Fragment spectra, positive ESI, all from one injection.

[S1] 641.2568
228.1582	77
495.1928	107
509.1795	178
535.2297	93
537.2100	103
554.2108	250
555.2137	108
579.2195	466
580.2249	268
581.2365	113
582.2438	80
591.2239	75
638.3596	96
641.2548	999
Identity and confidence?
Ion formula probably C32H42NaO12+. Estimated probability 0.59. RT 326 s.
Assigned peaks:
  641.2548 = C32H42NaO12+ (precursor)
  581.2365 = C30H38NaO10+ (loss of C2H4O2)
  509.1795 = C26H30NaO9+
  495.1928 = C26H32NaO8+

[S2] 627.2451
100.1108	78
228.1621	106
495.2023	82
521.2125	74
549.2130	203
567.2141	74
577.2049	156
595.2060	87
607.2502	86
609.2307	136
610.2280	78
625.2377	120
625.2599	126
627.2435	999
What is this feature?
Ion formula probably C34H35N4O8+. Estimated probability 0.60. RT 359 s.
Assigned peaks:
  627.2435 = C34H35N4O8+ (precursor)
  609.2307 = C34H33N4O7+ (loss of H2O)
  577.2049 = C33H29N4O6+ (loss of CH6O2)
  567.2141 = C33H31N2O7+ (loss of CH4N2O)
  549.2130 = C32H29N4O5+ (loss of C2H6O3)
  495.2023 = C29H27N4O4+
  100.1108 = C6H14N+
Structure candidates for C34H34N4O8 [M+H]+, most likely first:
  C=CC1=C(C)C(C=c2[nH]c(=C3c4[nH]c(-c5[nH]c(C=O)c(C)c5CCO)c(C)c4C(=O)C3C(=O)OC)c(CCC(=O)O)c2C)=NC1=O, p=21%
  not listed, p=79%

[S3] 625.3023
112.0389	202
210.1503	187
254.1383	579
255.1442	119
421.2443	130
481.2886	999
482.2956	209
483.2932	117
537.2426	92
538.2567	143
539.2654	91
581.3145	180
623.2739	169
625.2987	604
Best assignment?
Ion C36H41N4O6+, likely [M+H]+ of C36H40N4O6; structure open. Class: Tetrapyrroles and derivatives. A better scan would help confirm this. Estimated probability 0.77. RT 374 s.
Assigned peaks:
  625.2987 = C36H41N4O6+ (precursor)
  581.3145 = C35H41N4O4+ (loss of CO2)
  539.2654 = C32H35N4O4+ (loss of C4H6O2)
  538.2567 = C34H36NO5+ (loss of C2H5N3O)
  537.2426 = C33H33N2O5+ (loss of C3H8N2O)
  481.2886 = C32H37N2O2+
  254.1383 = C13H20NO4+
  210.1503 = C12H20NO2+
  112.0389 = C5H6NO2+

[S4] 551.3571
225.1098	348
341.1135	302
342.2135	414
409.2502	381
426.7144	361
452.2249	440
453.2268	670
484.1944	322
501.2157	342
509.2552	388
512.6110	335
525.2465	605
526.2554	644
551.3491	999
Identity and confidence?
Ion formula probably C29H52NaO8+. This ion alone may not settle the call. Some main peaks are unassigned, so the spectrum may be mixed. RT 383 s.

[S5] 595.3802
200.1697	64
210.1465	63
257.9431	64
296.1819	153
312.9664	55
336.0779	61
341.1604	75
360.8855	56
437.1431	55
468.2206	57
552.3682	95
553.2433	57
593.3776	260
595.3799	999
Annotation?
Ion formula probably C31H56NaO9+. This ion alone may not settle the call. RT 384 s.

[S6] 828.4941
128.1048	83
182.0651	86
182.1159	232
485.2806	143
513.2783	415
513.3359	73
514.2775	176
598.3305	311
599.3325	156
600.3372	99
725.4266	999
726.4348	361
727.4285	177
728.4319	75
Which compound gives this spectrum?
Ion C44H70N5O8S+, likely [M+H]+ of C44H69N5O8S; structure open. Estimated probability 0.80. RT 385 s.

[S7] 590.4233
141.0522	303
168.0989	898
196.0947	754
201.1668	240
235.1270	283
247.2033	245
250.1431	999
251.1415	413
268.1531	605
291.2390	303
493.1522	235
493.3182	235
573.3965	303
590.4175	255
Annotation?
Ion formula probably C31H60NO9+. A better scan would help confirm this. RT 388 s.

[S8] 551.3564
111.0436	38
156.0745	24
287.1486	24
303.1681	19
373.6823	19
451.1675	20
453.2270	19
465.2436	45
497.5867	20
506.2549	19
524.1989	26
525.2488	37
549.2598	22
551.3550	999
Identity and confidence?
Ion formula probably C29H52NaO8+. This ion alone may not settle the call. RT 390 s.

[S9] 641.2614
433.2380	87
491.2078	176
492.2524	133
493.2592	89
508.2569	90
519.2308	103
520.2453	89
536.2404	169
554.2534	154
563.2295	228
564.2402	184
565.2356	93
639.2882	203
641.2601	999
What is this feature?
Ion formula probably C35H37N4O8+. Estimated probability 0.59. RT 415 s.
Assigned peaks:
  641.2601 = C35H37N4O8+ (precursor)
  563.2295 = C33H31N4O5+ (loss of C2H6O3)
  519.2308 = C33H31N2O4+
  508.2569 = C32H34N3O3+

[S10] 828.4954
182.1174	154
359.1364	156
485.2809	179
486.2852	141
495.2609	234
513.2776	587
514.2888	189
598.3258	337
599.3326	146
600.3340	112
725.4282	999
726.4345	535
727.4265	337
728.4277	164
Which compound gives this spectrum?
Ion C44H70N5O8S+, likely [M+H]+ of C44H69N5O8S; structure open. Estimated probability 0.79. RT 420 s.
Assigned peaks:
  725.4282 = C40H61N4O6S+
  182.1174 = C10H16NO2+

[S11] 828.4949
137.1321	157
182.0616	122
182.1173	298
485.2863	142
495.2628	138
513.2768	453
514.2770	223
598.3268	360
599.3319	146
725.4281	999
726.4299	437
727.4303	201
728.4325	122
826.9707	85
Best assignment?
Ion C44H70N5O8S+, likely [M+H]+ of C44H69N5O8S; structure open. Estimated probability 0.79. RT 426 s.
Assigned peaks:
  725.4281 = C40H61N4O6S+
  182.1173 = C10H16NO2+
  137.1321 = C10H17+

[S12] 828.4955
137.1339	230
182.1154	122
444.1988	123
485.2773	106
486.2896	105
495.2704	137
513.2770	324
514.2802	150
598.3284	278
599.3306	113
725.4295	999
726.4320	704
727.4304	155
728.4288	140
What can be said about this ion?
Ion formula probably C44H70N5O8S+. Estimated probability 0.57. RT 428 s.
Assigned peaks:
  728.4288 = C40H62N3O7S+
  725.4295 = C40H61N4O6S+
  137.1339 = C10H17+
Structure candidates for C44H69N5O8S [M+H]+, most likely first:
  Apratoxin S9, CCC(C)C1C(=O)N2CCCC2C(=O)OC(C(C)(C)C)CC(C)CC(O)C(C)C2=NC(CCC(=O)NC(Cc3ccc(OC)cc3)C(=O)N(C)C(C)C(=O)N1C)CS2, p=7%
  Apratoxin F, CCC(C)C1C(=O)N(C)C(C)C(=O)OC(C(C)(C)C)CC(C)CC(O)C(C)C2=NC(C=C(C)C(=O)NC(Cc3ccc(OC)cc3)C(=O)N(C)C(C)C(=O)N1C)CS2, p=4%
  not listed, p=89%

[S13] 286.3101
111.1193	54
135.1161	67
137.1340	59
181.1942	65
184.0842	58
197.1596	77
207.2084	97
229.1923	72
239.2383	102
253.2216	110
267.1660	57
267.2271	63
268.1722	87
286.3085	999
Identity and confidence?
Ion formula probably C18H40NO+. A better scan would help confirm this. RT 456 s.

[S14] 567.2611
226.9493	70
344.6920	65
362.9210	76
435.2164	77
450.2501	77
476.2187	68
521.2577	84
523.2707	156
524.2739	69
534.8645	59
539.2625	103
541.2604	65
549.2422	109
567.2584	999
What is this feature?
Ion formula C33H35N4O5+; adduct and structure open. A better scan would help confirm this. RT 480 s.

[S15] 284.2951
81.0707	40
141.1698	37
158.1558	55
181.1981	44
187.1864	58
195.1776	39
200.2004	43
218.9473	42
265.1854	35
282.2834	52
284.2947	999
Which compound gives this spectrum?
Ion formula probably C18H38NO+. RT 538 s.

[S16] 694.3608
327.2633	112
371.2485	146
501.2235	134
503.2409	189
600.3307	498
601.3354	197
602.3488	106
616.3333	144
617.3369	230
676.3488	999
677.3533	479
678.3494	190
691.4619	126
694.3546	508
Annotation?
Ion C40H48N5O6+, likely [M+H]+ of C40H47N5O6; structure open. A better scan would help confirm this. Estimated probability 0.73. RT 550 s.
Assigned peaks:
  694.3546 = C40H48N5O6+ (precursor)
  676.3488 = C40H46N5O5+ (loss of H2O)
  371.2485 = C26H31N2+
  327.2633 = C18H35N2O3+

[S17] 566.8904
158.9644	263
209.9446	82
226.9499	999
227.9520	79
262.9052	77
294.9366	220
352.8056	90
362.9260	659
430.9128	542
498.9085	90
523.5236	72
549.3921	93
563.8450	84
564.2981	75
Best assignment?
Reads as inorganic or metal-containing ion. Estimated probability 0.80. RT 630 s.

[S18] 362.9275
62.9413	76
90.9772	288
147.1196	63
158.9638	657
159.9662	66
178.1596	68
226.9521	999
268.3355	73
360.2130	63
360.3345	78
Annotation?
Reads as inorganic or metal-containing ion. Estimated probability 0.80. RT 640 s.

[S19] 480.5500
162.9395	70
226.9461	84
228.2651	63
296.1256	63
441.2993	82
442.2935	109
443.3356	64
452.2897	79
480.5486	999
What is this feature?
Ion formula probably C33H70N+. A better scan would help confirm this. RT 669 s.

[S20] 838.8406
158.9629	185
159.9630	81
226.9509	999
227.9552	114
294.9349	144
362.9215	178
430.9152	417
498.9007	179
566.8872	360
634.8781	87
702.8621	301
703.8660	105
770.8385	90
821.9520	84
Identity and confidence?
Likely salt cluster ion: C12H8O20F6Na11+. Estimated probability 0.77. RT 683 s.

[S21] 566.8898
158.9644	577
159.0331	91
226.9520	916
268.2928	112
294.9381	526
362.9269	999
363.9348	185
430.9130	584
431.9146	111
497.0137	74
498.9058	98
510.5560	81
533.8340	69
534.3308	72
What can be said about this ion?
Reads as inorganic or metal-containing ion. Estimated probability 0.80. RT 693 s.

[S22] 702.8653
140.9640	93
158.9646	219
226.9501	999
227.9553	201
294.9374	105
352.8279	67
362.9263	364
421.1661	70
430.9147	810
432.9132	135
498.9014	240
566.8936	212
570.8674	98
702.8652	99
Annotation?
Likely salt cluster ion: C10H6O16F6Na9+. Estimated probability 0.91. RT 698 s.

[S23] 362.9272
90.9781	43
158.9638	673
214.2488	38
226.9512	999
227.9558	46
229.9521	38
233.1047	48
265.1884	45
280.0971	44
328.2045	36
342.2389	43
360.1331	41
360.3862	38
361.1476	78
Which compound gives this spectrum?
Reads as inorganic or metal-containing ion. Estimated probability 0.80. RT 702 s.

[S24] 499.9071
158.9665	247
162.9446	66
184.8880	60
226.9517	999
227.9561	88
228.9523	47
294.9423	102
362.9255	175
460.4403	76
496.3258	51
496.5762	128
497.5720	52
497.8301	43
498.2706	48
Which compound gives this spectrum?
Reads as inorganic or metal-containing ion. Estimated probability 0.80. RT 703 s.

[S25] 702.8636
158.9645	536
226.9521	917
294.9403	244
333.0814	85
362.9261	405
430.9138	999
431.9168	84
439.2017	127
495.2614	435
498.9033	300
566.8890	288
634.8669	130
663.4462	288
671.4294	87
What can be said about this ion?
Likely salt cluster ion: C10H6O16F6Na9+. Estimated probability 0.91. RT 718 s.

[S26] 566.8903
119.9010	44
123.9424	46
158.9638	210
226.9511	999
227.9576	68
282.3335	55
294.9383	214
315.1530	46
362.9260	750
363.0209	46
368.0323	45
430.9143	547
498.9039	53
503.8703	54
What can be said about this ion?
Reads as inorganic or metal-containing ion. Estimated probability 0.80. RT 725 s.

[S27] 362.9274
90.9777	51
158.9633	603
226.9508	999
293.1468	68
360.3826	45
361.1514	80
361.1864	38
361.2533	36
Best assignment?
Reads as inorganic or metal-containing ion. Estimated probability 0.80. RT 735 s.

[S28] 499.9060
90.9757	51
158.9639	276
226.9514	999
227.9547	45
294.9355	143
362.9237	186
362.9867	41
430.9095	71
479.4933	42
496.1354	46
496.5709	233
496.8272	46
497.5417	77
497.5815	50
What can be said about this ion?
Reads as inorganic or metal-containing ion. Estimated probability 0.80. RT 737 s.

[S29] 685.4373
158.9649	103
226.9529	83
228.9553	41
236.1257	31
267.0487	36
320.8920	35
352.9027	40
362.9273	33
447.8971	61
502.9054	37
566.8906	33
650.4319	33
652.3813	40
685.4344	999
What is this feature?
Ion formula C42H63NaO4P+; adduct and structure open. This ion alone may not settle the call. RT 748 s.

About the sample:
Source: Cyanobacteria
Instrument: maXis
Study design: A library of chromatographic fractions from cyanobacteria collections was profiled by LC-MS/MS for molecular networking and natural product discovery. Runs are plate-well fractions plus DMSO and solvent blanks; no treatment comparison is designed.
Preparation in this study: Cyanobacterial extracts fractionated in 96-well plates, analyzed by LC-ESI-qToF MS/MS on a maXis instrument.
Method: LC-ESI-qToF MS/MS, maXis
Dataset: Cyanobacteria
